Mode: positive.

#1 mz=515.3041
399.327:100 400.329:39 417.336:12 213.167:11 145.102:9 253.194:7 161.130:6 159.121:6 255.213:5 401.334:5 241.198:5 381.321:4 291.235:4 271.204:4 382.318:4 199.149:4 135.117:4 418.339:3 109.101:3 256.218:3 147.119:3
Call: Best ion formula, uncertain: C27H47O7S+. Another ion of the same compound would help confirm this. Retention 5.4 min.

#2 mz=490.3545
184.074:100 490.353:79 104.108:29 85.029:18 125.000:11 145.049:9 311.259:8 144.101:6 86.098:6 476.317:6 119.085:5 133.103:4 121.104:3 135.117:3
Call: By mass alone: 104.108 C5H14NO+, 86.098 C5H12N+, 85.029 C4H5O2+. Often a marker: 104.108 (choline); isomers are possible. Retention 6.8 min.

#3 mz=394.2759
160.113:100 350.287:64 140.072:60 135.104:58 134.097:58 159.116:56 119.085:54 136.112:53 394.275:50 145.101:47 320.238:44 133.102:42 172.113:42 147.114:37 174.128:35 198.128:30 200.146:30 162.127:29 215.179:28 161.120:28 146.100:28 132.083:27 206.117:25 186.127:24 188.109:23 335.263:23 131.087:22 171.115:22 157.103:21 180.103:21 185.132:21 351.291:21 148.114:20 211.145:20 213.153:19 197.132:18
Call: Neutral losses: CO2 to 350.287. Formula candidates: C26H36NO2+ (86% of fragment height). If right, neutral C26H35NO2, [M+H]+. Under C26H36NO2+: assigned ions: 350.287 C25H36N+, 320.238 C23H30N+, 215.179 C16H23+, 206.117 C12H16NO2+, 200.146 C14H18N+, 198.128 C14H16N+, 188.109 C12H14NO+, 185.132 C14H17+, 180.103 C10H14NO2+, 174.128 C12H16N+, 172.113 C12H14N+, 162.127 C11H16N+, 160.113 C11H14N+, 157.103 C12H13+, 148.114 C10H14N+, 145.101 C11H13+, 140.072 C7H10NO2+, 136.112 C9H14N+, 134.097 C9H12N+, 133.102 C10H13+, 132.083 C9H10N+, 131.087 C10H11+, 119.085 C9H11+. Retention 7.3 min.

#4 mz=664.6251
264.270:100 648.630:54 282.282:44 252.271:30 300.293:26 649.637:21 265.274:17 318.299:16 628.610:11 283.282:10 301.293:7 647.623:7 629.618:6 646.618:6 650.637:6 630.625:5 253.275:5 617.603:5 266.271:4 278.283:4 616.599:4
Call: Tentatively the lipid Cer 42:2;O3 (C42H81NO4, [M+H]+). (p = 0.56). Retention 10.6 min.
Fragment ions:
- 252.271 = C17H34N+
- 264.270 = C18H34N+
- 282.282 = C18H36NO+
- 300.293 = C18H38NO2+
- 301.293 = C22H37+
- 628.610 = C42H78NO2+ loss of 2 H2O
- 646.618 = C42H80NO3+ loss of H2O

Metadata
Source given for the study: food metagenome
Acquired on: maXis
Preparation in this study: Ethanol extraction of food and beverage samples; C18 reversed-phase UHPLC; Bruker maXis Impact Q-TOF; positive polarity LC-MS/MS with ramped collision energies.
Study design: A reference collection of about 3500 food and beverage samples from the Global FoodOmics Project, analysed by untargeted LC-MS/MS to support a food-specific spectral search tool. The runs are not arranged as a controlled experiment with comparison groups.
Extract: ethanol
Method: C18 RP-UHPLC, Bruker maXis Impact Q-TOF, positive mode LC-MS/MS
Material: food and beverage
Project: Global Foodomics dataset 3500
